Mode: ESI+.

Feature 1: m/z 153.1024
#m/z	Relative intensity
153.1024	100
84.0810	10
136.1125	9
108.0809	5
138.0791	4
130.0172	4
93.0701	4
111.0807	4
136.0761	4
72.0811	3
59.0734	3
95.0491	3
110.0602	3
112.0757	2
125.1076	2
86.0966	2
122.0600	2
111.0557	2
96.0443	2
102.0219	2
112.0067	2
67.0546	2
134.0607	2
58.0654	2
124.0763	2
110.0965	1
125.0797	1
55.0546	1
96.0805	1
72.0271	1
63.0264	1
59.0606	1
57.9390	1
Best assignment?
C8H13N2O+; most likely C8H12N2O as [M+H]+. No structure assigned. tR 1.4 min.
Fragment ions: 55.0546 C4H7+ (C4H6N2O lost); 58.0654 C3H8N+ (C5H5NO lost); 59.0606 C2H7N2+ (C6H6O lost); 67.0546 C5H7+ (C3H6N2O lost); 72.0811 C4H10N+ (C4H3NO lost); 84.0810 C5H10N+ (C3H3NO lost); 86.0966 C5H12N+ (C3HNO lost); 93.0701 C7H9+ (CH4N2O lost); 95.0491 C6H7O+ (C2H6N2 lost); 96.0443 C5H6NO+ (C3H7N lost); 96.0805 C6H10N+ (C2H3NO lost); 108.0809 C7H10N+ (CH3NO lost); 110.0602 C6H8NO+ (C2H5N lost); 110.0965 C7H12N+ (HNCO lost); 111.0557 C5H7N2O+ (C3H6 lost); 111.0807 C7H11O+ (CH2N2 lost); 112.0757 C6H10NO+ (C2H3N lost); 122.0600 C7H8NO+ (CH5N lost); 124.0763 C7H10NO+ (CH3N lost); 125.1076 C7H13N2+ (CO lost); 136.0761 C8H10NO+ (NH3 lost); 138.0791 C7H10N2O+•; 153.1024 C8H13N2O+ precursor

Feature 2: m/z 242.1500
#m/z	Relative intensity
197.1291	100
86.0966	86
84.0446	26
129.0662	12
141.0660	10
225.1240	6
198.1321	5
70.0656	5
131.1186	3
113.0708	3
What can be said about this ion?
Tentatively CC(C)CC1NC(=O)C(CCC(N)=O)NC1=O or a related isomer (C11H19N3O3, [M+H]+). Likely class: Carboxylic acids and derivatives. tR 1.4 min.
Ranked candidates for C11H19N3O3 [M+H]+: 51% CC(C)CC1NC(=O)C(CCC(N)=O)NC1=O; 14% CC(C)CC(NC(=O)C1CCC(=O)N1)C(N)=O; 35% other
Fragment ions: 70.0656 C4H8N+; 84.0446 C4H6NO+; 86.0966 C5H12N+; 129.0662 C5H9N2O2+; 141.0660 C6H9N2O2+; 197.1291 C10H17N2O2+ (CH3NO lost); 225.1240 C11H17N2O3+ (NH3 lost)

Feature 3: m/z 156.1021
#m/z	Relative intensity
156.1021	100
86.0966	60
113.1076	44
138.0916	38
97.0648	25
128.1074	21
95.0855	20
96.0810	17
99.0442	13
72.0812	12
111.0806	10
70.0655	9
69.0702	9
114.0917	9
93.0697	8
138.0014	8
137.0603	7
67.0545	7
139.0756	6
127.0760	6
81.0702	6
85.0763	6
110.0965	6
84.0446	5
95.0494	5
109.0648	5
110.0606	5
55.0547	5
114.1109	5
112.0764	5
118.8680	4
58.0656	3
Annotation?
C8H14NO2+; most likely C8H13NO2 as [M+H]+. No structure assigned. tR 1.3 min.
Fragment ions: 55.0547 C4H7+; 58.0656 C3H8N+ (C5H6O2 lost); 67.0545 C5H7+ (C3H7NO2 lost); 69.0702 C5H9+ (C3H5NO2 lost); 70.0655 C4H8N+ (C4H6O2 lost); 72.0812 C4H10N+ (C4H4O2 lost); 81.0702 C6H9+ (C2H5NO2 lost); 84.0446 C4H6NO+ (C4H8O lost); 86.0966 C5H12N+ (C3H2O2 lost); 93.0697 C7H9+ (CH5NO2 lost); 95.0494 C6H7O+ (C2H7NO lost); 95.0855 C7H11+ (CH3NO2 lost); 96.0810 C6H10N+ (C2H4O2 lost); 97.0648 C6H9O+ (C2H5NO lost); 99.0442 C5H7O2+ (C3H7N lost); 109.0648 C7H9O+ (CH5NO lost); 110.0606 C6H8NO+ (C2H6O lost); 110.0965 C7H12N+ (CH2O2 lost); 111.0806 C7H11O+ (CH3NO lost); 112.0764 C6H10NO+ (C2H4O lost); 114.0917 C6H12NO+ (C2H2O lost); 127.0760 C7H11O2+ (CH3N lost); 128.1074 C7H14NO+ (CO lost); 138.0916 C8H12NO+ (H2O lost); 139.0756 C8H11O2+ (NH3 lost); 156.1021 C8H14NO2+ precursor

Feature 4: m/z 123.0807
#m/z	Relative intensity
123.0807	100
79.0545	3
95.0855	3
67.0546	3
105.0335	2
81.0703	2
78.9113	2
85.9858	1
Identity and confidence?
C8H11O+; most likely C8H10O as [M+H]+. No structure assigned. tR 1.5 min.
Ranked candidates for C8H10O [M+H]+: 18% 3-cyclopent-3-en-1-ylprop-2-enal, O=CC=CC1CC=CC1; 11% 1-methyl-3-oxatricyclo[3.2.1.02,4]oct-2(4)-ene, CC12CCC(C1)C1=C2O1; 9% spiro[5-oxatricyclo[4.1.0.02,4]heptane-3,1'-cyclopropane], C1C2OC3C(C12)C31CC1; 62% other
Fragment ions: 67.0546 C5H7+ (C3H4O lost); 79.0545 C6H7+ (C2H4O lost); 81.0703 C6H9+ (C2H2O lost); 95.0855 C7H11+ (CO lost)

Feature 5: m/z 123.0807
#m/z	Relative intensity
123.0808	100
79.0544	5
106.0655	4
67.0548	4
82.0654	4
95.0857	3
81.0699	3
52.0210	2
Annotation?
Composition C8H11O+; not identified further. This scan alone may not settle the call. tR 1.5 min.
Ranked candidates for C8H10O [M+H]+: 5% 4-methylidene-2-oxatricyclo[3.2.1.01,3]octane, C=C1C2CCC3(C2)OC13; 3% 2-(2-methylcyclopent-2-en-1-ylidene)acetaldehyde, CC1=CCCC1=CC=O; 3% 4-methylidenebicyclo[3.2.0]heptan-6-one, C=C1CCC2CC(=O)C12; 89% other
Fragment ions: 67.0548 C5H7+ (C3H4O lost); 79.0544 C6H7+ (C2H4O lost); 81.0699 C6H9+ (C2H2O lost); 95.0857 C7H11+ (CO lost)

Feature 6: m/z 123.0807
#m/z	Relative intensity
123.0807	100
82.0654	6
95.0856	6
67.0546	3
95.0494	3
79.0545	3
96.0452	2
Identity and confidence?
Composition C8H11O+; not identified further. tR 1.4 min.
Ranked candidates for C8H10O [M+H]+: 9% 5-ethenylcyclopentene-1-carbaldehyde, C=CC1CCC=C1C=O; 8% 2-ethylidenehexa-3,4-dienal, CC=C=CC(C=O)=CC; 4% 2-ethenylcyclopentene-1-carbaldehyde, C=CC1=C(C=O)CCC1; 4% 2-cyclohexylideneethenone, O=C=C=C1CCCCC1; 75% other
Fragment ions: 67.0546 C5H7+ (C3H4O lost); 79.0545 C6H7+ (C2H4O lost); 95.0494 C6H7O+ (C2H4 lost); 95.0856 C7H11+ (CO lost)

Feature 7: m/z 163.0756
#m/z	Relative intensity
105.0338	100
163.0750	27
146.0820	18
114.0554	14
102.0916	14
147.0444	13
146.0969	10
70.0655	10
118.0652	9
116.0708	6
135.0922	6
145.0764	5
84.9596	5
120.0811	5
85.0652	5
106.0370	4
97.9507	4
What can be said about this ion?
C10H11O2+; most likely C10H10O2 as [M+H]+. No structure assigned. tR 1.2 min.
Ranked candidates for C10H10O2 [M+H]+: 36% Benzoylacetone, CC(=O)CC(=O)c1ccccc1; 6% Allyl benzoate, C=CCOC(=O)c1ccccc1; 58% other
Fragment ions: 105.0338 C7H5O+ (C3H6O lost); 147.0444 C9H7O2+ (CH4 lost); 163.0750 C10H11O2+ precursor

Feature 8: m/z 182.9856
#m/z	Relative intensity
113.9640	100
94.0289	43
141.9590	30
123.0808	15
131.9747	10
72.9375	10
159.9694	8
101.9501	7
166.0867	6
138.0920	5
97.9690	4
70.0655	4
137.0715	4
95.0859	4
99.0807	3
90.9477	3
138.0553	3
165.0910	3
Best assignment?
Reads as iron adduct ion (FeC5H7N2O2+). tR 1.3 min.

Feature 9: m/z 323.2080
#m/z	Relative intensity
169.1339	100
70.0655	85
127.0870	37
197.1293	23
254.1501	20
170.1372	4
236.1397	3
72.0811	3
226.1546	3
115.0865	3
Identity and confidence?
C16H27N4O3+; most likely C16H26N4O3 as [M+H]+. No structure assigned. tR 1.3 min.
Fragment ions: 70.0655 C4H8N+; 127.0870 C6H11N2O+; 169.1339 C9H17N2O+; 197.1293 C10H17N2O2+; 254.1501 C12H20N3O3+ (C4H7N lost)

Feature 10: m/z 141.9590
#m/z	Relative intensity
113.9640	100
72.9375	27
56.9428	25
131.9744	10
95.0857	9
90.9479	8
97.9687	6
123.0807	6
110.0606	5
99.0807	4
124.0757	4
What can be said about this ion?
Reads as iron adduct ion (FeC3H4NO2+). tR 1.4 min.

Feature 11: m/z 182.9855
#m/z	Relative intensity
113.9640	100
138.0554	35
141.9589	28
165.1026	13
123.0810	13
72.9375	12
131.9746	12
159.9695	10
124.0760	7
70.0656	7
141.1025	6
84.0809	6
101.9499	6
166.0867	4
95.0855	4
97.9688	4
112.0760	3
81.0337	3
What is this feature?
Reads as iron adduct ion (FeC5H7N2O2+). tR 1.3 min.

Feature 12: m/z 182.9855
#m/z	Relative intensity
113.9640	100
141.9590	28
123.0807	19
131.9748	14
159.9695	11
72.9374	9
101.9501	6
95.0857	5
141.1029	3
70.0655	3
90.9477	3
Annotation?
Reads as iron adduct ion (FeC5H7N2O2+). tR 1.4 min.

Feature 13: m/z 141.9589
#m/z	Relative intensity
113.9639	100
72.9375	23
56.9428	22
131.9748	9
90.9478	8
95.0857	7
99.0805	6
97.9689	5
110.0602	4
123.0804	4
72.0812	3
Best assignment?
Reads as iron adduct ion (FeC3H4NO2+). tR 1.3 min.

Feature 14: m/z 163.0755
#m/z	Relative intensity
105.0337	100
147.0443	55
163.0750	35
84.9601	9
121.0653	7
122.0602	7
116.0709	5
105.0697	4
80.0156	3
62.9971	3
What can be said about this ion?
C10H11O2+; most likely C10H10O2 as [M+H]+. No structure assigned. tR 1.5 min.
Ranked candidates for C10H10O2 [M+H]+: 20% Benzoylacetone, CC(=O)CC(=O)c1ccccc1; 4% Allyl benzoate, C=CCOC(=O)c1ccccc1; 76% other
Fragment ions: 105.0337 C7H5O+ (C3H6O lost); 105.0697 C8H9+ (C2H2O2 lost); 121.0653 C8H9O+ (C2H2O lost); 147.0443 C9H7O2+ (CH4 lost); 163.0750 C10H11O2+ precursor

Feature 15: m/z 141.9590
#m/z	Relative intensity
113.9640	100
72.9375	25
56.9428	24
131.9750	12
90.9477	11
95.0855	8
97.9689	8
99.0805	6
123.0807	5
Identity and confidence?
Reads as iron adduct ion (FeC3H4NO2+). tR 1.4 min.

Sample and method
Source: Homo sapiens
Instrument: Q Exactive
Material: tooth crown (enamel and dentin)
Method: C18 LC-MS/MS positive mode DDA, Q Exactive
Treatment: peroxymonosulfate bleaching
Title: phase 3 300 human teeth samples
